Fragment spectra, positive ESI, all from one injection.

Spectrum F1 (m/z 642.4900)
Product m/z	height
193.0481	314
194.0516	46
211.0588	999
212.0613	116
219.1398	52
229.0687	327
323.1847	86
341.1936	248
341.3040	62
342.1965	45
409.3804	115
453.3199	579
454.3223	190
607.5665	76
Likely formula C36H64O8 ([M+NH4]+, ion C36H68NO8+). Confidence 0.86. RT = 16.1 min.
Peak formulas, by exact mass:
  453.3199: C26H45O6+
  341.3040: C21H41O3+
  341.1936: C18H29O6+
  323.1847: C18H27O5+
  229.0687: C10H13O6+
  219.1398: C14H19O2+
  211.0588: C10H11O5+
  193.0481: C10H9O4+

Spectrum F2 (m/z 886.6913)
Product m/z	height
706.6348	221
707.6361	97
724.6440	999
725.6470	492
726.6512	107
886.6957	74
Best ion formula, uncertain: C50H96NO11+. A better scan would help confirm this. Confidence 0.60. RT = 16.2 min.
Peak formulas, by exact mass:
  886.6957: C50H96NO11+ (precursor)
  724.6440: C44H86NO6+
  706.6348: C44H84NO5+

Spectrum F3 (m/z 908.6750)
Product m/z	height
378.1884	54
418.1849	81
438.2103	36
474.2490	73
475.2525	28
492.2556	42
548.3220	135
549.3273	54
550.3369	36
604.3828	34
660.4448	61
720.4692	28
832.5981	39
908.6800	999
A weak lead: HexCer 44:2;O5, C50H95NO11, [M+Na]+. Another ion of the same compound would help confirm this. Confidence 0.66. RT = 16.2 min.
Peak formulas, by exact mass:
  908.6800: C50H95NNaO11+ (precursor)
  550.3369: C28H49NNaO8+

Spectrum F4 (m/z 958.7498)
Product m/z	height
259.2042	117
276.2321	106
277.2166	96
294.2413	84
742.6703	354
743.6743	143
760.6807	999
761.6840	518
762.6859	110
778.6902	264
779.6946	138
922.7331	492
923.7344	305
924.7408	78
Best ion formula, uncertain: C54H104NO12+. RT = 16.2 min.
Peak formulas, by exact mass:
  922.7331: C54H100NO10+ (loss of 2 H2O)
  779.6946: C52H91O4+
  778.6902: C48H92NO6+
  760.6807: C48H90NO5+
  294.2413: C18H32NO2+
  277.2166: C18H29O2+
  276.2321: C18H30NO+
  259.2042: C18H27O+

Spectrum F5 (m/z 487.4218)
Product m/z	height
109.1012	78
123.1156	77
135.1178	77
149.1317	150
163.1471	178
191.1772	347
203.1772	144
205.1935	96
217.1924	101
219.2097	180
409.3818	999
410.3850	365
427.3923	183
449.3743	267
Small ions: 135.1178 C10H15+. Tentative formulas, best first: C26H55N4O4+ (score 0.09, explains 87%). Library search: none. RT = 16.2 min

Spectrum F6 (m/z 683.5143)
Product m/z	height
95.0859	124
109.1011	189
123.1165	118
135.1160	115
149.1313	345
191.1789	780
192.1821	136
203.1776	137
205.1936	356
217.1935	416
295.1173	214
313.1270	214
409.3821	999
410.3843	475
Best ion formula, uncertain: C38H71N2O8+. Another ion of the same compound would help confirm this. Confidence 0.53. RT = 16.3 min.
Peak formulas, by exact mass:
  409.3821: C25H49N2O2+
  313.1270: C15H21O7+
  295.1173: C15H19O6+
  217.1935: C16H25+
  205.1936: C15H25+
  203.1776: C15H23+
  191.1789: C14H23+
  149.1313: C11H17+
  135.1160: C10H15+
  123.1165: C9H15+
  109.1011: C8H13+
  95.0859: C7H11+

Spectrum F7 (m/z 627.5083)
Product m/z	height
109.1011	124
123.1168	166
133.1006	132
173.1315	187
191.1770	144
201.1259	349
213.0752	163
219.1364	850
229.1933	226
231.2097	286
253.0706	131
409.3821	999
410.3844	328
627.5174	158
Tentative formulas, best first: C39H67N2O4+ (score 0.09, explains 96%). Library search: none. RT = 16.3 min

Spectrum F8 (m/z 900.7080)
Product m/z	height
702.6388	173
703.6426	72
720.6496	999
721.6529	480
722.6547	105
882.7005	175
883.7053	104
Precursor loses H2O to 882.7005, C6H12O6 to 720.6496. Formula: undetermined. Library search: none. RT = 16.4 min

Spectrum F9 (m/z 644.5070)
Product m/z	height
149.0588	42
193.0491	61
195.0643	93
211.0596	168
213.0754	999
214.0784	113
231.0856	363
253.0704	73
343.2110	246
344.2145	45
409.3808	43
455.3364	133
Likely formula C36H66O8 ([M+NH4]+, ion C36H70NO8+). Confidence 0.72. RT = 16.4 min.
Peak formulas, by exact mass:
  455.3364: C26H47O6+
  343.2110: C18H31O6+
  253.0704: C12H13O6+
  231.0856: C10H15O6+
  213.0754: C10H13O5+
  211.0596: C10H11O5+
  195.0643: C10H11O4+
  193.0491: C10H9O4+
  149.0588: C9H9O2+

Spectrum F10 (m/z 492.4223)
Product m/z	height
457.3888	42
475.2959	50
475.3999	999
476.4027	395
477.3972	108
Tentative formulas, best first: C27H58NO6+ (score 0.60, explains 83%); C31H58NOS+ (score 0.11, explains 84%). If right, neutral C27H57NO6, [M+H]+. If C27H58NO6+: fragment formulas: 475.3999 C27H55O6+, 457.3888 C27H53O5+. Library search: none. RT = 16.5 min

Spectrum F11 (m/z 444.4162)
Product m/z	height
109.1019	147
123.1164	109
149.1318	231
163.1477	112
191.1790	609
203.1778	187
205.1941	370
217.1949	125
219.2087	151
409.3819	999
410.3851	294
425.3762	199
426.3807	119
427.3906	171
Likely formula C30H50O ([M+NH4]+, ion C30H54NO+). Confidence 0.74. RT = 16.5 min.
Peak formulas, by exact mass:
  427.3906: C30H51O+ (loss of NH3)
  409.3819: C30H49+ (loss of H2O + NH3)
  219.2087: C16H27+
  217.1949: C16H25+
  205.1941: C15H25+
  203.1778: C15H23+
  191.1790: C14H23+
  163.1477: C12H19+
  149.1318: C11H17+
  123.1164: C9H15+
  109.1019: C8H13+
Chance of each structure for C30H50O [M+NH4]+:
  beta-amyrin, CC1(C)CCC2(C)CCC3(C)C(=CCC4C5(C)CCC(O)C(C)(C)C5CCC43C)C2C1: 0.22
  CC(C)C1=C2CCC3(C)C(CCC4C5(C)CCC(O)C(C)(C)C5CCC43C)C2(C)CC1: 0.04
  not listed: 0.74

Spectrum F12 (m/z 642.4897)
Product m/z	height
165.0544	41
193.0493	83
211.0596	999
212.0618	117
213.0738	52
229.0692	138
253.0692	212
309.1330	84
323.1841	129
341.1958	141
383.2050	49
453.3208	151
Likely formula C36H64O8 ([M+NH4]+, ion C36H68NO8+). Confidence 0.89. RT = 16.5 min.
Peak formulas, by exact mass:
  453.3208: C26H45O6+
  341.1958: C18H29O6+
  323.1841: C18H27O5+
  309.1330: C16H21O6+
  253.0692: C12H13O6+
  229.0692: C10H13O6+
  213.0738: C10H13O5+
  211.0596: C10H11O5+
  193.0493: C10H9O4+
  165.0544: C9H9O3+

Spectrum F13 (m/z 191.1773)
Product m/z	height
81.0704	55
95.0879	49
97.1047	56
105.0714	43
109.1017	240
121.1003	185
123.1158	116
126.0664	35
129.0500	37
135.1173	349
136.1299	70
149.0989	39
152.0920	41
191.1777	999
Best ion formula, uncertain: C14H23+. A better scan would help confirm this. Confidence 0.82. RT = 16.6 min.
Peak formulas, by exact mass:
  191.1777: C14H23+ (precursor)
  135.1173: C10H15+ (loss of C4H8)
  123.1158: C9H15+ (loss of C5H8)
  121.1003: C9H13+ (loss of C5H10)
  109.1017: C8H13+ (loss of C6H10)
  105.0714: C8H9+ (loss of C6H14)
  81.0704: C6H9+

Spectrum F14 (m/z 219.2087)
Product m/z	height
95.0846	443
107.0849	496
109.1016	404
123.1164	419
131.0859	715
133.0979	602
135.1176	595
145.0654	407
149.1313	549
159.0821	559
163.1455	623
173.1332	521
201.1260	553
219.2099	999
Composition C16H27+; not identified further. A better scan would help confirm this. Much of the strong signal is not assigned to this ion. RT = 16.6 min

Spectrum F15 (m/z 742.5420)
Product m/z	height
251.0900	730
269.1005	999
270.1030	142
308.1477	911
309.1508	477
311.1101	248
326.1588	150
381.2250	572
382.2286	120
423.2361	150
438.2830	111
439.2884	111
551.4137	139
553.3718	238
Tentative formulas, best first: C41H77NO8P+ (score 0.12, explains 100%). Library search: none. RT = 16.7 min

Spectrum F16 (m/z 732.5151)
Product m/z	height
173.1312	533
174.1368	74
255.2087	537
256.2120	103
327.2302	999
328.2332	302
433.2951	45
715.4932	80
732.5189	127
[M+NH4]+ of C46H66O6; best candidate, uncertain: CC(C)c1ccc2c(c1)CCC1C(C)(C(=O)OCCOCCOCCOC(=O)C3(C)CCCC4(C)c5ccc(C(C)C)cc5CCC34)CCCC21C. Likely class: Prenol lipids. A better scan would help confirm this. Confidence 0.51. RT = 16.7 min.
Peak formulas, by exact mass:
  732.5189: C46H70NO6+ (precursor)
  715.4932: C46H67O6+ (loss of NH3)
  433.2951: C26H41O5+
  327.2302: C22H31O2+
  255.2087: C19H27+
  173.1312: C13H17+
Chance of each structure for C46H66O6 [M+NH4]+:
  CC(C)c1ccc2c(c1)CCC1C(C)(C(=O)OCCOCCOCCOC(=O)C3(C)CCCC4(C)c5ccc(C(C)C)cc5CCC34)CCCC21C: 0.51
  not listed: 0.49

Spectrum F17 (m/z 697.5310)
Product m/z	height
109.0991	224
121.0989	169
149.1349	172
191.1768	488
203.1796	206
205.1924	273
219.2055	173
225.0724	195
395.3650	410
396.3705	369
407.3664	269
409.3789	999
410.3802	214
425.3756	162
Best ion formula, uncertain: C39H73N2O8+. Another ion of the same compound would help confirm this. Confidence 0.57. RT = 16.8 min.
Peak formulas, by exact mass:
  425.3756: C25H49N2O3+
  409.3789: C25H49N2O2+
  407.3664: C25H47N2O2+
  395.3650: C24H47N2O2+
  225.0724: C6H13N2O7+
  219.2055: C11H27N2O2+
  203.1796: C15H23+
  109.0991: C8H13+

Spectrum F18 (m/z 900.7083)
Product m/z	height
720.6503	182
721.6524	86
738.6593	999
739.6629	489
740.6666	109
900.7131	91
Precursor loses C6H10O5 to 738.6593, C6H12O6 to 720.6503. Formula: undetermined. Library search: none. RT = 16.8 min

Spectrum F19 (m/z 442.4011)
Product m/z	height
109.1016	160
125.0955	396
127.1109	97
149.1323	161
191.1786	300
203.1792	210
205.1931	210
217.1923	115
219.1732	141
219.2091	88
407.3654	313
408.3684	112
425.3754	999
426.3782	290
Likely formula C30H48O ([M+NH4]+, ion C30H52NO+). A better scan would help confirm this. Confidence 0.85. RT = 16.9 min.
Peak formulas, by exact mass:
  425.3754: C30H49O+ (loss of NH3)
  407.3654: C30H47+ (loss of H2O + NH3)
  219.2091: C16H27+
  219.1732: C15H23O+
  217.1923: C16H25+
  205.1931: C15H25+
  203.1792: C15H23+
  191.1786: C14H23+
  149.1323: C11H17+
  127.1109: C8H15O+
  125.0955: C8H13O+
  109.1016: C8H13+

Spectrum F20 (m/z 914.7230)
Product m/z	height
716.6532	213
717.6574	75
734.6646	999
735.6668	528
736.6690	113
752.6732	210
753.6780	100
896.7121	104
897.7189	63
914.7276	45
Precursor loses H2O to 896.7121, C6H10O5 to 752.6732, C6H12O6 to 734.6646. Formula: undetermined. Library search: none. RT = 17.0 min

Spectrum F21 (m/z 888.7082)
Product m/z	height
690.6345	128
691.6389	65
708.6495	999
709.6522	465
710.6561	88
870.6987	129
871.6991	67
Probably HexCer 44:1;O5, C50H97NO11, as [M+H]+. Confidence 0.81. RT = 17.0 min.
Peak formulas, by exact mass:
  870.6987: C50H96NO10+ (loss of H2O)
  708.6495: C44H86NO5+
  691.6389: C48H83O2+
  690.6345: C44H84NO4+

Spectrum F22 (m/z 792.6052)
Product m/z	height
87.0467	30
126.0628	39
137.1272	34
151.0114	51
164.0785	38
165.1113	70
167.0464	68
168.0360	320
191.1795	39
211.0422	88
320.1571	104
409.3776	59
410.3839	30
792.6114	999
Formula: undetermined. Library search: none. RT = 17.0 min

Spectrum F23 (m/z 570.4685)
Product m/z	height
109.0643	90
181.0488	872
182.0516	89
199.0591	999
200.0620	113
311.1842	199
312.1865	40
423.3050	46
Likely formula C33H60O6 ([M+NH4]+, ion C33H64NO6+). Confidence 0.83. RT = 17.1 min.
Peak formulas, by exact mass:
  311.1842: C17H27O5+
  199.0591: C9H11O5+
  181.0488: C9H9O4+
  109.0643: C7H9O+
Chance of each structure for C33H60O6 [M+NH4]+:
  tris(2-ethylhexyl) cyclohexane-1,2,4-tricarboxylate, CCCCC(CC)COC(=O)C1CCC(C(=O)OCC(CC)CCCC)C(C(=O)OCC(CC)CCCC)C1: 0.16
  tris(2-ethylhexyl) cyclohexane-1,2,3-tricarboxylate, CCCCC(CC)COC(=O)C1CCCC(C(=O)OCC(CC)CCCC)C1C(=O)OCC(CC)CCCC: 0.09
  tris(2-ethylhexyl) cyclohexane-1,3,5-tricarboxylate, CCCCC(CC)COC(=O)C1CC(C(=O)OCC(CC)CCCC)CC(C(=O)OCC(CC)CCCC)C1: 0.07
  trioctyl cyclohexane-1,3,5-tricarboxylate, CCCCCCCCOC(=O)C1CC(C(=O)OCCCCCCCC)CC(C(=O)OCCCCCCCC)C1: 0.06
  tris(6-methylheptyl) cyclohexane-1,2,3-tricarboxylate, CC(C)CCCCCOC(=O)C1CCCC(C(=O)OCCCCCC(C)C)C1C(=O)OCCCCCC(C)C: 0.05
  not listed: 0.57

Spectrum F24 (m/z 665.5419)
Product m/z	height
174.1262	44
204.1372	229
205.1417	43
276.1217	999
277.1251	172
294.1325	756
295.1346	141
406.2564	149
Best ion formula, uncertain: C39H73N2O6+. Confidence 0.51. RT = 17.2 min.
Peak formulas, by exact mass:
  294.1325: C15H20NO5+
  276.1217: C15H18NO4+
  204.1372: C13H18NO+
  174.1262: C12H16N+

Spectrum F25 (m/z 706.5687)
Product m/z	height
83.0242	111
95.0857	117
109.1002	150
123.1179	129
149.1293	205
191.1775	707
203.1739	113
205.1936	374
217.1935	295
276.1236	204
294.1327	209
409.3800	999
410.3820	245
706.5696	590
Small ions: 123.1179 C9H15+, 83.0242 C3H3N2O+. Formula: undetermined. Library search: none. RT = 17.2 min

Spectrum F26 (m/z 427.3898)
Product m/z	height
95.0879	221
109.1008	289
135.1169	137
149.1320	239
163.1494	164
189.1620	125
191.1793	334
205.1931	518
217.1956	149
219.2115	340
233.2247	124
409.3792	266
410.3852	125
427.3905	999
Likely formula C30H50O ([M+H]+, ion C30H51O+). Likely class: Prenol lipids. Confidence 0.85. RT = 17.2 min.
Peak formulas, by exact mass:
  427.3905: C30H51O+ (precursor)
  409.3792: C30H49+ (loss of H2O)
  233.2247: C17H29+
  219.2115: C16H27+
  217.1956: C16H25+
  205.1931: C15H25+
  191.1793: C14H23+
  189.1620: C14H21+
  163.1494: C12H19+
  149.1320: C11H17+
  135.1169: C10H15+
  109.1008: C8H13+

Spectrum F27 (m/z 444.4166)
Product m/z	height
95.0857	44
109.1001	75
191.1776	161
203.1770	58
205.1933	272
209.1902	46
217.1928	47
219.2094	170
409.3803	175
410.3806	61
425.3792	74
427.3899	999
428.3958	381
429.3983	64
Likely formula C30H50O ([M+NH4]+, ion C30H54NO+). A better scan would help confirm this. Confidence 0.84. RT = 17.2 min.
Peak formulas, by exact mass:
  427.3899: C30H51O+ (loss of NH3)
  410.3806: C29H48N+ (loss of CH6O)
  409.3803: C30H49+ (loss of H2O + NH3)
  219.2094: C16H27+
  217.1928: C16H25+
  209.1902: C14H25O+
  205.1933: C15H25+
  203.1770: C15H23+
  191.1776: C14H23+
  109.1001: C8H13+
  95.0857: C7H11+

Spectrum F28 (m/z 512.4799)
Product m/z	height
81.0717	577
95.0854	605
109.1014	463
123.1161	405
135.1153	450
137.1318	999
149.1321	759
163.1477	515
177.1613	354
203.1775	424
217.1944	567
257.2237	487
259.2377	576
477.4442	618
Likely formula C35H58O ([M+NH4]+, ion C35H62NO+). Confidence 0.83. RT = 17.4 min.
Peak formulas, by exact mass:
  477.4442: C35H57+ (loss of H2O + NH3)
  257.2237: C19H29+
  217.1944: C16H25+
  203.1775: C15H23+
  163.1477: C12H19+
  149.1321: C11H17+
  137.1318: C10H17+
  135.1153: C10H15+
  123.1161: C9H15+
  109.1014: C8H13+
  95.0854: C7H11+

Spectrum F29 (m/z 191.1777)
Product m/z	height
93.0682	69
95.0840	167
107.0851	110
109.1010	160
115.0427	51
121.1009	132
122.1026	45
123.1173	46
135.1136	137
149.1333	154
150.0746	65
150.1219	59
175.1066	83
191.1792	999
Best ion formula, uncertain: C14H23+. Confidence 0.80. RT = 17.4 min.
Peak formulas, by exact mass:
  191.1792: C14H23+ (precursor)
  149.1333: C11H17+ (loss of C3H6)
  123.1173: C9H15+ (loss of C5H8)
  121.1009: C9H13+ (loss of C5H10)
  109.1010: C8H13+ (loss of C6H10)
  107.0851: C8H11+ (loss of C6H12)
  95.0840: C7H11+ (loss of C7H12)
  93.0682: C7H9+ (loss of C7H14)

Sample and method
Source: Euphorbia fiherenensis
MS platform: Maxis II q-TOF
Preparation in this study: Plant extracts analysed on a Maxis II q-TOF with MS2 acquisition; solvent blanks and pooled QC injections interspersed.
Study design: Untargeted LC-MS/MS profiling of various Euphorbia species and plant parts (stems, trunks, pools) with QC and solvent blank runs. The design compares species, with no intervention.
Material: trunk
Project: Various plant parts
Keywords: Euphorbia, LC-MS
